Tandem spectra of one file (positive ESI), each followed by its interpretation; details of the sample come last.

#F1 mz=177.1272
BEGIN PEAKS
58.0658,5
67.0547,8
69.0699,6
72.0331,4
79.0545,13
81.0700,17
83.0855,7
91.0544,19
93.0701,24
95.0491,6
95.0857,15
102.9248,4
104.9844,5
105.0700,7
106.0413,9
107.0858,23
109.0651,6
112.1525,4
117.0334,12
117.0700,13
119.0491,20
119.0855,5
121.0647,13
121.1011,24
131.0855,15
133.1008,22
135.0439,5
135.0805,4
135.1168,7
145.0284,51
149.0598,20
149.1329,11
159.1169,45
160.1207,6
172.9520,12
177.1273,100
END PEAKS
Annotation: Mass differences fit H2O to 159.1169, CO to 149.1329, C2H6O to 131.0855, C4H8 to 121.0647. The ion is C12H17O+. Observed at 270 s.

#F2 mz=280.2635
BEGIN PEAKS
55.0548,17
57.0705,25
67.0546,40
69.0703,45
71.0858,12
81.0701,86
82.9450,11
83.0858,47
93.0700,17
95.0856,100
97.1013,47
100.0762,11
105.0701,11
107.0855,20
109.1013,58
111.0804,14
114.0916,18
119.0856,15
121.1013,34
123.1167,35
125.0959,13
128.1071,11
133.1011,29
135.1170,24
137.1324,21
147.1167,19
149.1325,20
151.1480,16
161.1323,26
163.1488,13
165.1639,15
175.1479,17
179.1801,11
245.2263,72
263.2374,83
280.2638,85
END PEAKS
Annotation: Mass differences fit NH3 to 263.2374, H2O + NH3 to 245.2263. A weak lead: FA 18:2 amide, C18H33NO, [M+H]+. Observed at 433 s.

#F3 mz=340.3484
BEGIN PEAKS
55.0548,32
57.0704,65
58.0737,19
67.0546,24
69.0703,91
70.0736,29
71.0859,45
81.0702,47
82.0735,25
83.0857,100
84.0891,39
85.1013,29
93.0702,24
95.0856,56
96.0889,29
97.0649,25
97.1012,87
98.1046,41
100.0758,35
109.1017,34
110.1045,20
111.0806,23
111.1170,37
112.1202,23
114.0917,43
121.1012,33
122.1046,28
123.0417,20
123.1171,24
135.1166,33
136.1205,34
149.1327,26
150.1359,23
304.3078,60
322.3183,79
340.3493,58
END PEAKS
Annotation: By mass alone: 97.1012 C7H13+, 83.0857 C6H11+, 69.0703 C5H9+. Observed at 539 s.

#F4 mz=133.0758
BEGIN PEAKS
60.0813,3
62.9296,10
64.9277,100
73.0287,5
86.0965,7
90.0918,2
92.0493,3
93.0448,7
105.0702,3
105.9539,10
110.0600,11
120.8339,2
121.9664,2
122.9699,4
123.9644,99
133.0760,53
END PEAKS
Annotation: By mass alone: 93.0448 C5H5N2+. Observed at 709 s.

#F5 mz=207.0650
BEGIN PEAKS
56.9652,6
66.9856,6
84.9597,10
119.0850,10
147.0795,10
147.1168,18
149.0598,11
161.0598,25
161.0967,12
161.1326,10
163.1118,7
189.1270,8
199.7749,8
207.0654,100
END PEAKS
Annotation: Mass differences fit CH2O2 to 161.0598. Best ion formula, uncertain: C11H11O4+. Observed at 121 s.

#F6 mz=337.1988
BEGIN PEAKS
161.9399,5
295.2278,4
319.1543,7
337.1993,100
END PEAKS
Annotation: Best ion formula, uncertain: C17H30NaO5+. This ion alone may not settle the call. Observed at 175 s.

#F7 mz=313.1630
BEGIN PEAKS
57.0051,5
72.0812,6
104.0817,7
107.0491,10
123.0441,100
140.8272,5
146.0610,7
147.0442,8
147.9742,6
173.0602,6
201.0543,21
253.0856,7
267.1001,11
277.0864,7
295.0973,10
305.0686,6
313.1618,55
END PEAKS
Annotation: By mass alone: 123.0441 C7H7O2+, 107.0491 C7H7O+, 104.0817 C3H10N3O+. Observed at 180 s.

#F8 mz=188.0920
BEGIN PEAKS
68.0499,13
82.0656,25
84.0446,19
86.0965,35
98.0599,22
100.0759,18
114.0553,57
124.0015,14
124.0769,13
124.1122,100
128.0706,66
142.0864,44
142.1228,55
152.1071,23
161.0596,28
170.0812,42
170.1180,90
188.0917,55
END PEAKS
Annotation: Mass differences fit H2O to 170.0812, CH2O2 to 142.0864, C2H4O2 to 128.0706, CH2O2 + H2O to 124.0769. C8H14NO4+; most likely C8H13NO4 as [M+H]+. No structure assigned. Likely class: Carboxylic acids and derivatives. Observed at 28 s.
Candidates, with the chance of each: 2-(Acetylamino)-2,6-Dideoxy-Alpha-Galactopyranose, CC(=O)NC1C(O)OC(C)C(O)C1O as [M+H-H2O]+, p=0.04 | 2-(1,4-dioxa-7-azaspiro[4.4]nonan-6-yl)acetic acid, O=C(O)CC1NCCC12OCCO2 as [M+H]+, p=0.03 | 6-acetamido-2-oxohexanoic acid, CC(=O)NCCCCC(=O)C(=O)O as [M+H]+, p=0.03 | something else, p=0.90

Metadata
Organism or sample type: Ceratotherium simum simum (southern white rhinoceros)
Instrument: Q Exactive
Sample: extract: methanol-water (1:1); material: feces; health: healthy; method: C18 reverse phase, positive ESI, Q Exactive; sex: male
Project: SD Zoo - Rhino fecal samples 2019
